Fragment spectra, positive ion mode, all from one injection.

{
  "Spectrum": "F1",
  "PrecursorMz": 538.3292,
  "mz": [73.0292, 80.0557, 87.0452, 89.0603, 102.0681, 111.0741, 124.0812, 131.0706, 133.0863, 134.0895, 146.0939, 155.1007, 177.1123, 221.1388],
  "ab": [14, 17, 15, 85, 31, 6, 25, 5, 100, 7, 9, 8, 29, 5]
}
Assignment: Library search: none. No confident formula. Small ions: 133.0863 C6H13O3+, 89.0603 C4H9O2+. Often a marker: 133.0863 (polyethylene glycol unit), 89.0603 (polyethylene glycol unit); isomers are possible. RT 240 s.

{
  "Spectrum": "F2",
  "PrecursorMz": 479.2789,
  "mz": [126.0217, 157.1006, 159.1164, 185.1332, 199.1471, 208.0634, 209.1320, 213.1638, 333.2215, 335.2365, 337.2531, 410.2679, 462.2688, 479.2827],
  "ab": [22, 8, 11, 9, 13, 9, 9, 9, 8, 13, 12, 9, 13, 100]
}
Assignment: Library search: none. No confident formula. Losses from the precursor: C6H10O4 to 333.2215. RT 236 s.

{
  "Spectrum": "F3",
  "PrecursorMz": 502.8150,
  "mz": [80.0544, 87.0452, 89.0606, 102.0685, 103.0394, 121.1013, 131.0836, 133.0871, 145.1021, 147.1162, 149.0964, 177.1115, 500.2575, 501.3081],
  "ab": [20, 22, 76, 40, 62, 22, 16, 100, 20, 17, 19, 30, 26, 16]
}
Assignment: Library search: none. No confident formula. Small ions: 149.0964 C10H13O+, 121.1013 C9H13+, 103.0394 C4H7O3+. RT 237 s.

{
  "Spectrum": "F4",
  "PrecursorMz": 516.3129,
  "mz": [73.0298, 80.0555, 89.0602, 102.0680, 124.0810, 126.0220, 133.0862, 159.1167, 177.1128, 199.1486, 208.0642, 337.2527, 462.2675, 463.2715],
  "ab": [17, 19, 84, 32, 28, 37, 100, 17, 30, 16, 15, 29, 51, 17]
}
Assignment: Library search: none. No confident formula. Small ions: 159.1167 C12H15+, 133.0862 C6H13O3+, 89.0602 C4H9O2+. Often a marker: 133.0862 (polyethylene glycol unit), 89.0602 (polyethylene glycol unit); isomers are possible. RT 237 s.

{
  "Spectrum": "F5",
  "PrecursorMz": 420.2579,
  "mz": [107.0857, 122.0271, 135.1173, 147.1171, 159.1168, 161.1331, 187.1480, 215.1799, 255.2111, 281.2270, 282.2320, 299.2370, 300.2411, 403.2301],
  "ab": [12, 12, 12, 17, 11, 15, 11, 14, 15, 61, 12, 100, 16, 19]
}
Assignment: C24H38NO3S+; most likely C24H37NO3S as [M+H]+. No structure assigned. RT 239 s.
Fragment ions: m/z 403.2301 C24H35O3S+ loss of NH3; m/z 299.2370 C21H31O+; m/z 281.2270 C21H29+; m/z 255.2111 C19H27+; m/z 215.1799 C16H23+; m/z 187.1480 C14H19+; m/z 161.1331 C12H17+; m/z 159.1168 C12H15+; m/z 147.1171 C11H15+; m/z 135.1173 C10H15+; m/z 122.0271 C3H8NO2S+; m/z 107.0857 C8H11+

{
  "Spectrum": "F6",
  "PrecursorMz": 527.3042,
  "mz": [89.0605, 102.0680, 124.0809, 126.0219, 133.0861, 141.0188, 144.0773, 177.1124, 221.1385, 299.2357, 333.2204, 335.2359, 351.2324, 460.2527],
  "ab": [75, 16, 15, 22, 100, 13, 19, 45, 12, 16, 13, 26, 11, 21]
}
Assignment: Ion formula probably C24H47O12+. This scan alone may not settle the call. RT 238 s.
Fragment ions: m/z 221.1385 C10H21O5+; m/z 177.1124 C8H17O4+; m/z 141.0188 C6H5O4+; m/z 133.0861 C6H13O3+; m/z 89.0605 C4H9O2+

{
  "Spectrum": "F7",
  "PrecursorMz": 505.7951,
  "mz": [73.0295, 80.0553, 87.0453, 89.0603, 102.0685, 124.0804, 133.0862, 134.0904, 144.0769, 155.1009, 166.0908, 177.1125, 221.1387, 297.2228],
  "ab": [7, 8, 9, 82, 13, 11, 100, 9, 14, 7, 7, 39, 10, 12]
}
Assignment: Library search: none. No confident formula. Small ions: 144.0769 C5H10N3O2+, 133.0862 C6H13O3+, 89.0603 C4H9O2+. Often a marker: 133.0862 (polyethylene glycol unit), 89.0603 (polyethylene glycol unit); isomers are possible. RT 236 s.

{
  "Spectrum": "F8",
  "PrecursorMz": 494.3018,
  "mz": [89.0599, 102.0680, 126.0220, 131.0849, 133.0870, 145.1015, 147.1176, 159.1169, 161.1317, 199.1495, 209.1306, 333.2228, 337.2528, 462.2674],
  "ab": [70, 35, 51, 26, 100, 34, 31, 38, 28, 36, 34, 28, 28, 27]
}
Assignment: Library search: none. No confident formula. Small ions: 159.1169 C12H15+, 145.1015 C11H13+, 89.0599 C4H9O2+. Often a marker: 89.0599 (polyethylene glycol unit); isomers are possible. RT 237 s.

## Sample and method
Organism or sample type: Homo sapiens
MS platform: maXis
Preparation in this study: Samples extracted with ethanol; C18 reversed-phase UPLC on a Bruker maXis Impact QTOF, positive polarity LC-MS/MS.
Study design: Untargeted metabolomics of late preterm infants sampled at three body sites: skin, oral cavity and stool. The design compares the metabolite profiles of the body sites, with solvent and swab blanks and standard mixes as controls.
Clinical group: healthy late preterm infant
Method: C18 RP-UPLC maXis Impact positive mode
Material: feces
Repository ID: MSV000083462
